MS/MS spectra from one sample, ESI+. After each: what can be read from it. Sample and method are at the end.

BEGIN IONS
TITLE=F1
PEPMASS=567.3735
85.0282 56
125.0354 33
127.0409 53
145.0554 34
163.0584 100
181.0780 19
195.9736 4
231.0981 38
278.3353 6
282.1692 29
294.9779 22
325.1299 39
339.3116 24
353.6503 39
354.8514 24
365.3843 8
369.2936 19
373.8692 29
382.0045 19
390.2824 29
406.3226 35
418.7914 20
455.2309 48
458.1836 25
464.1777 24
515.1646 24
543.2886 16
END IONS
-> Composition C28H55O11+; not identified further. A better scan would help confirm this. Much of the strong signal is not assigned to this ion. tR 6.0 min.

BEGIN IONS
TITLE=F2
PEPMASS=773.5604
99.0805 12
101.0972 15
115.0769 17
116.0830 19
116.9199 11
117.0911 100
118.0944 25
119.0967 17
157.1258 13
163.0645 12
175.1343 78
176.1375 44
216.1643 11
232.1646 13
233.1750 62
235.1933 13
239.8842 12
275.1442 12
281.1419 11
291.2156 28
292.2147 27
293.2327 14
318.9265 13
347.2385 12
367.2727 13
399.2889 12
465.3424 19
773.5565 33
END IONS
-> Best ion formula, uncertain: C39H81O14+. tR 6.1 min.

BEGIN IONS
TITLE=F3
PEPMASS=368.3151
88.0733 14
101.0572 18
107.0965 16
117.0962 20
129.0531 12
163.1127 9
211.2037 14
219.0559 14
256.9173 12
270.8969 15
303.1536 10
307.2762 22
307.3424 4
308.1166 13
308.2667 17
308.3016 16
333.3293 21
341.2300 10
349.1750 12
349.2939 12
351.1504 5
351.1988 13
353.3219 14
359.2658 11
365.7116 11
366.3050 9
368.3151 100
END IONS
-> Best ion formula, uncertain: C22H42NO3+. A better scan would help confirm this. Much of the strong signal is not assigned to this ion. tR 6.1 min.

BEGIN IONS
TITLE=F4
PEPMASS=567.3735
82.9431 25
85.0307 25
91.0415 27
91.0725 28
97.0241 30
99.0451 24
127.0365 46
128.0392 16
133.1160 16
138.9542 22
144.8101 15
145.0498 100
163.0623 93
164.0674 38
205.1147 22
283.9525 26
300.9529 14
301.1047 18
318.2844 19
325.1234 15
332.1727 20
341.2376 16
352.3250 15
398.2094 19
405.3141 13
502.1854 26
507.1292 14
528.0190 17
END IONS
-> Composition C28H55O11+; not identified further. A better scan would help confirm this. Much of the strong signal is not assigned to this ion. tR 6.1 min.

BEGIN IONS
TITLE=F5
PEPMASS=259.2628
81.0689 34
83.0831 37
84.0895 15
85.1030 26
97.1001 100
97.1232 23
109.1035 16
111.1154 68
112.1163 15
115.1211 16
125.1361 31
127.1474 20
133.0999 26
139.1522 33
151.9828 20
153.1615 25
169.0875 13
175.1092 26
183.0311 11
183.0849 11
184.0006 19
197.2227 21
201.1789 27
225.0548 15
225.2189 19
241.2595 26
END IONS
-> Best ion formula, uncertain: C16H35O2+. Much of the strong signal is not assigned to this ion. tR 6.2 min.

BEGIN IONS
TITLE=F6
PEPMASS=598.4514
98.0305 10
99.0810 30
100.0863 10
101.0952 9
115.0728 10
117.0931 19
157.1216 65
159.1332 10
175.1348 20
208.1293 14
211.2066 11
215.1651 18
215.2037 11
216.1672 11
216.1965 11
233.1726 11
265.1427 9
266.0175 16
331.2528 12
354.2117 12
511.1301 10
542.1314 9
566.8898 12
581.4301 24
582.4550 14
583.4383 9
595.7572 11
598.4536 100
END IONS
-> Best ion formula, uncertain: C30H64NO10+. Another ion of the same compound would help confirm this. tR 6.2 min.

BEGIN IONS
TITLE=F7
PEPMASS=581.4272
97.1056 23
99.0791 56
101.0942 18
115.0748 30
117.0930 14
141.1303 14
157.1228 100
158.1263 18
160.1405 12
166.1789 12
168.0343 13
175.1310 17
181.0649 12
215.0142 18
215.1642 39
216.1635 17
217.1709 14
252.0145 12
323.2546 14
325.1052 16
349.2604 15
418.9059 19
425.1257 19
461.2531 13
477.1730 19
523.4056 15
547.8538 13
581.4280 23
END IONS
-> Best ion formula, uncertain: C30H61O10+. Much of the strong signal is not assigned to this ion. tR 6.2 min.

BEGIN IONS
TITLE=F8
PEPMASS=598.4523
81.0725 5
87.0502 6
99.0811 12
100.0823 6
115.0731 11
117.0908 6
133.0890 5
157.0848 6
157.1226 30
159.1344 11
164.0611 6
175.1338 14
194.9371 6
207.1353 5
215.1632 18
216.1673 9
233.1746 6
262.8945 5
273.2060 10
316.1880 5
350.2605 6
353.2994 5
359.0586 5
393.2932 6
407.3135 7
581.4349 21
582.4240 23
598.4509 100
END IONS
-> Best ion formula, uncertain: C30H64NO10+. Another ion of the same compound would help confirm this. tR 6.2 min.

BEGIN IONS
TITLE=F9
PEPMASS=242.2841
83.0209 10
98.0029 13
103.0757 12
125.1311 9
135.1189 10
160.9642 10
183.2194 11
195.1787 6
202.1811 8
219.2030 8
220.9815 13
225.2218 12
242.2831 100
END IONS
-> Best ion formula, uncertain: C16H36N+. A better scan would help confirm this. tR 6.2 min.

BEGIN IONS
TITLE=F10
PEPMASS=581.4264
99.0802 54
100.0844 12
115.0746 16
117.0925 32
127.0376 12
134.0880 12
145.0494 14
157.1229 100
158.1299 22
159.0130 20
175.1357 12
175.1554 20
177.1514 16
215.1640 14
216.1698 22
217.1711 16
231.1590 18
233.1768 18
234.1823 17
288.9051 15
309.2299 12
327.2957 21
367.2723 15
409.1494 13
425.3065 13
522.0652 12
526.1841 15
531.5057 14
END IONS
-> Best ion formula, uncertain: C30H61O10+. tR 6.2 min.

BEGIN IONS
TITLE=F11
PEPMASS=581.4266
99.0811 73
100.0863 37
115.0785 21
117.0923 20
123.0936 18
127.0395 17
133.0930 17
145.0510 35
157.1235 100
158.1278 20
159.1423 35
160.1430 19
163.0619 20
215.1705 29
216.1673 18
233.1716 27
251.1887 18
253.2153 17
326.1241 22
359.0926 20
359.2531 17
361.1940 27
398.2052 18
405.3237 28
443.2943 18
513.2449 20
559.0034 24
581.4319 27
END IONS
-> Composition C30H61O10+; not identified further. A better scan would help confirm this. Much of the strong signal is not assigned to this ion. tR 6.2 min.

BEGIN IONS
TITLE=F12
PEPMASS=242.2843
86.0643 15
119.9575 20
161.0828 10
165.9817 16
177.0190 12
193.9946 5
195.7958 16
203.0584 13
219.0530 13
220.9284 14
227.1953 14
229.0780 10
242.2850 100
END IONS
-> Best ion formula, uncertain: C16H36N+. Much of the strong signal is not assigned to this ion. tR 6.3 min.

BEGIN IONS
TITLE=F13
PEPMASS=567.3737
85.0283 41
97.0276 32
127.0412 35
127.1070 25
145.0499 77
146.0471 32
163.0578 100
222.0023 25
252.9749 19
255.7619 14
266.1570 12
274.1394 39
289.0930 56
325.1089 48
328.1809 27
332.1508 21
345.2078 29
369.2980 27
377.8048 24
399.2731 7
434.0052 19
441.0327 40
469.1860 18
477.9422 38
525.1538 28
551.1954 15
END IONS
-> Best ion formula, uncertain: C28H55O11+. Much of the strong signal is not assigned to this ion. tR 6.3 min.

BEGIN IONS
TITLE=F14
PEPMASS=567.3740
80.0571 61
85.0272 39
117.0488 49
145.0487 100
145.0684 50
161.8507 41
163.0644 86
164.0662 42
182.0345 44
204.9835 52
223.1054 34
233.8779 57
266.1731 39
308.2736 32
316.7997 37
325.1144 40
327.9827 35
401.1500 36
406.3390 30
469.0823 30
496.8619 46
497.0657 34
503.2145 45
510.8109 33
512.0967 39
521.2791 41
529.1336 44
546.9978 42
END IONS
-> Composition C28H55O11+; not identified further. A better scan would help confirm this. Much of the strong signal is not assigned to this ion. tR 6.3 min.

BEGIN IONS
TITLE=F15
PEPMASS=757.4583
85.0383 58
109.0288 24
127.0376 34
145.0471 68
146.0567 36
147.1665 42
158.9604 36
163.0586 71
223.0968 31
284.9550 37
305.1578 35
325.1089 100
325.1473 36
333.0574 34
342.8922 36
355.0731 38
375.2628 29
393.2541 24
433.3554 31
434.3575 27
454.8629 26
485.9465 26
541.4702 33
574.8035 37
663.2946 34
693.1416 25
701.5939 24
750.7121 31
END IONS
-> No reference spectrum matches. No confident formula. Neutral losses: C12H20O10 to 433.3554. Small ions: 85.0383 C3H5N2O+. tR 6.3 min.

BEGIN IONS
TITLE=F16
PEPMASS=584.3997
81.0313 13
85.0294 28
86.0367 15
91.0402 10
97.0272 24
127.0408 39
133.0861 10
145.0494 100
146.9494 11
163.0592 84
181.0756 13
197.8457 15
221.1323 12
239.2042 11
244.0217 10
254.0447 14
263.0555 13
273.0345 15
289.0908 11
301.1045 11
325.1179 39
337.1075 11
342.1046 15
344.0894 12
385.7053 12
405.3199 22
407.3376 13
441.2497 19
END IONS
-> Best ion formula, uncertain: C28H58NO11+. tR 6.3 min.

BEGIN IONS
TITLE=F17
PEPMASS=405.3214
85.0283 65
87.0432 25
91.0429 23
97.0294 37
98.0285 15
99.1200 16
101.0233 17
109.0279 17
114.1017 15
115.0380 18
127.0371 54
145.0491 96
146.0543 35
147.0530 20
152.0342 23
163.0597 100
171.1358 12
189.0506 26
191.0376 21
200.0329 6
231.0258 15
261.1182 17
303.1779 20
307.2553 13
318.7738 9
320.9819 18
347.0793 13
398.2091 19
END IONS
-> Best ion formula, uncertain: C22H45O6+. tR 6.3 min.

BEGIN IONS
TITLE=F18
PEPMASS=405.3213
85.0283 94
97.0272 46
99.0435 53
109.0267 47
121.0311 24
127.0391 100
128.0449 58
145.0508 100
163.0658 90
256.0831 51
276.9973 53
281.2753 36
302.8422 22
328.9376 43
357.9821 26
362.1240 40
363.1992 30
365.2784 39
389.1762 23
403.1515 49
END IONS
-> Best ion formula, uncertain: C22H45O6+. A better scan would help confirm this. Much of the strong signal is not assigned to this ion. tR 6.3 min.

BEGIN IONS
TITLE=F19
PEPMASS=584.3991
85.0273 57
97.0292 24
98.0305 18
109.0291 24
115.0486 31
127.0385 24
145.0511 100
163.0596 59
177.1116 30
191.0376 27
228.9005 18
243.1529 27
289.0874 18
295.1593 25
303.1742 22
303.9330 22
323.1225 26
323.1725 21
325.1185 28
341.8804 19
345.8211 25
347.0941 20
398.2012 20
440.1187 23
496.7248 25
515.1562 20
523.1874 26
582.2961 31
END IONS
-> Best ion formula, uncertain: C28H58NO11+. tR 6.3 min.

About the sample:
Source given for the study: Homo sapiens
MS platform: maXis
Method: UPLC-Q-TOF maXis positive mode
Material: personal beauty product
Dataset: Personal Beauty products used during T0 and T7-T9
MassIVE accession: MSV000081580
